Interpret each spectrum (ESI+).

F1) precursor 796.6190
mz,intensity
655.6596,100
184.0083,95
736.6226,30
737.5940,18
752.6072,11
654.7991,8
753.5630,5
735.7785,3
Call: Ion formula probably C46H87NO7P+. This scan alone may not settle the call. It comes off at 3545 s.

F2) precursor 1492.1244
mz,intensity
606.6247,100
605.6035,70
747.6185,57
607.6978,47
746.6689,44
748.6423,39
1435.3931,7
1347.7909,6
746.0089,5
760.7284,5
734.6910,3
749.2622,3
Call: The ion is C82H161N2O16P2+. This ion alone may not settle the call. Some main peaks are unassigned, so the spectrum may be mixed. It comes off at 3546 s.

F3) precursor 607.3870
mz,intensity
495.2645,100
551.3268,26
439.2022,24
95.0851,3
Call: C38H56O4P+; most likely C38H55O4P as [M+H]+. No structure assigned. Class: Organic phosphoric acids and derivatives. It comes off at 3547 s.
Fragment ions: 439.2022: C26H32O4P+ (C12H24 lost) | 495.2645: C30H40O4P+ (C8H16 lost) | 551.3268: C34H48O4P+ (C4H8 lost)
Ranked candidates for C38H55O4P [M+H]+: 0.16 CC(C)(C)c1ccc(OP(=O)(Oc2ccc(C(C)(C)C)cc2C(C)(C)C)Oc2ccc(C(C)(C)C)cc2C(C)(C)C)cc1 (in silico) | 0.04 (2-tert-butylphenyl) bis(2,4-ditert-butylphenyl) phosphate, CC(C)(C)c1ccc(OP(=O)(Oc2ccccc2C(C)(C)C)Oc2ccc(C(C)(C)C)cc2C(C)(C)C)c(C(C)(C)C)c1 | 0.80 something else

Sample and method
Sample origin: Homo sapiens
Acquired on: LTQ Orbitrap Velos
Material: Calu-3 2B4 cells
Treatment: MERS-CoV delta16 mutant infection
Method: lipidomics, positive mode
Time: 3 hours
Project: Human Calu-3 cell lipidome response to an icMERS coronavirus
